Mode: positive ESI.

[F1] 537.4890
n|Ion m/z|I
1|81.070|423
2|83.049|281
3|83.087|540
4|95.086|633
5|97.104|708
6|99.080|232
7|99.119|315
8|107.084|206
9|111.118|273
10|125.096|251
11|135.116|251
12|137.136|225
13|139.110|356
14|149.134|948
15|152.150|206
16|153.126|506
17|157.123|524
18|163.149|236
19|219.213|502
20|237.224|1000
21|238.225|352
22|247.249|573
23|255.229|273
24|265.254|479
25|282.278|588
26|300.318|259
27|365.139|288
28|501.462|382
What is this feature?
Ion formula C34H65O4+; adduct and structure open. Some main peaks are unassigned, so the spectrum may be mixed. Observed at 8.3 min.

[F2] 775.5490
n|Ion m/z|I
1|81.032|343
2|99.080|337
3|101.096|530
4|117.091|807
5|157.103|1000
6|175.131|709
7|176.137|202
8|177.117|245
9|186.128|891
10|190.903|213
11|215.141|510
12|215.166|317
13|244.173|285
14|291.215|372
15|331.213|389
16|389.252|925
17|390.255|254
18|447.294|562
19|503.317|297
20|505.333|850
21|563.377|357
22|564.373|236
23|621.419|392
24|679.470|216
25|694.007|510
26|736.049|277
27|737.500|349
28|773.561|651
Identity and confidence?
Low-mass fragments fit 101.096 C6H13O+. Observed at 8.4 min.

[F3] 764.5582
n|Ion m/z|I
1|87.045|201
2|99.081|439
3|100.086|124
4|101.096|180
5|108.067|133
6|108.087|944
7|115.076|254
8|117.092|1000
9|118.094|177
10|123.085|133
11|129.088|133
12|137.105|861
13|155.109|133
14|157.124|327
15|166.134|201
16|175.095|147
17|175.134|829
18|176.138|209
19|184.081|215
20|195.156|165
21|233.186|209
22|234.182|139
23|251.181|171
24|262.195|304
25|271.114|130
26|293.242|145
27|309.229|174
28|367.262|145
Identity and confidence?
Tentative composition C44H79NO7P+. A better scan would help confirm this. Observed at 8.4 min.

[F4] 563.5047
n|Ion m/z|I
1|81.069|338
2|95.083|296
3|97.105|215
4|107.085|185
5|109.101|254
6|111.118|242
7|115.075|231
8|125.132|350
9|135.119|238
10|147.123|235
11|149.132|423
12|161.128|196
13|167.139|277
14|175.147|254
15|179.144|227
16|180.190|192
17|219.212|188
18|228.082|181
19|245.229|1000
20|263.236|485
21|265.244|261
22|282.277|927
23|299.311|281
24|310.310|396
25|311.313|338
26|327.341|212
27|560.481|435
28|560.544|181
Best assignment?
Tentative composition C36H67O4+. Observed at 8.4 min.

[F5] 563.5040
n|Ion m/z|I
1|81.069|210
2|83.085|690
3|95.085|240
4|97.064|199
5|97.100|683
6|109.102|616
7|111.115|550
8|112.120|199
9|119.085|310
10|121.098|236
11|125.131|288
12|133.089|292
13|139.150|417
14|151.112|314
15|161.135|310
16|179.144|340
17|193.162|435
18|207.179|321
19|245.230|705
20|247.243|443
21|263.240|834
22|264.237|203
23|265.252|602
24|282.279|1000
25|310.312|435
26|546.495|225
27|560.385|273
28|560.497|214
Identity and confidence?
Tentative composition C36H67O4+. A better scan would help confirm this. Some main peaks are unassigned, so the spectrum may be mixed. Observed at 8.5 min.

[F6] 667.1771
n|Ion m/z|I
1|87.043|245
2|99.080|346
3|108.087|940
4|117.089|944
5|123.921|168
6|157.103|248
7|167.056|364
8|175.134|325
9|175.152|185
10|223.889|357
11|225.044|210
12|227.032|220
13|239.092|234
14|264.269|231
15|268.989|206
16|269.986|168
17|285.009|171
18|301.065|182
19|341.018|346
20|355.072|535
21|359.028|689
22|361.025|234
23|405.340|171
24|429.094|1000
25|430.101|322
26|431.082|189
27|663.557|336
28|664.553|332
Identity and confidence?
Reads as siloxane background ion. A better scan would help confirm this. Confidence 0.93. Observed at 8.5 min.

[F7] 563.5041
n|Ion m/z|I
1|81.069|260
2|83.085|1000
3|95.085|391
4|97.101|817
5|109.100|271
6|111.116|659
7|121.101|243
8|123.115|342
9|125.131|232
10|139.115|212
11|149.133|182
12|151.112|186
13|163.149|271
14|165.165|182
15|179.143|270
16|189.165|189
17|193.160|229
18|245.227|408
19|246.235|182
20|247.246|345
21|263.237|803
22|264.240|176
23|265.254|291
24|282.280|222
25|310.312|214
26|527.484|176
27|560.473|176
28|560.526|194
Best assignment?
Tentative composition C36H67O4+. Confidence 0.62. Observed at 8.5 min.
Annotated peaks: 81.069: C6H9+ | 83.085: C6H11+ | 95.085: C7H11+ | 97.101: C7H13+ | 111.116: C8H15+ | 121.101: C9H13+ | 149.133: C11H17+ | 151.112: C10H15O+ | 163.149: C12H19+ | 165.165: C12H21+ | 179.143: C12H19O+ | 245.227: C18H29+ | 246.235: C18H30+• | 263.237: C18H31O+ | 265.254: C18H33O+ | 527.484: C36H63O2+

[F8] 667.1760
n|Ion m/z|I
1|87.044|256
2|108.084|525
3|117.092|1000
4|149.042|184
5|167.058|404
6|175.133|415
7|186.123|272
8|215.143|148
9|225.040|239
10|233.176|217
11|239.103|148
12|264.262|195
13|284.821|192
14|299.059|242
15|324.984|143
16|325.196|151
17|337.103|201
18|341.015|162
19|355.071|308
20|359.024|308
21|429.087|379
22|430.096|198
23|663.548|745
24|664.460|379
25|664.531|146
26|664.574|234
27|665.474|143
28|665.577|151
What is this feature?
Reads as siloxane background ion. A better scan would help confirm this. Confidence 0.93. Observed at 8.5 min.

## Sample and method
Source: Homo sapiens
Mass spectrometer: maXis
Material: stool
Clinical group: rotavirus vaccine non-responder
Extract: ethanol extraction
Recent antibiotic use: <6 months
Study: CMI - UVA Fecal Metabolomics 10.11.2018
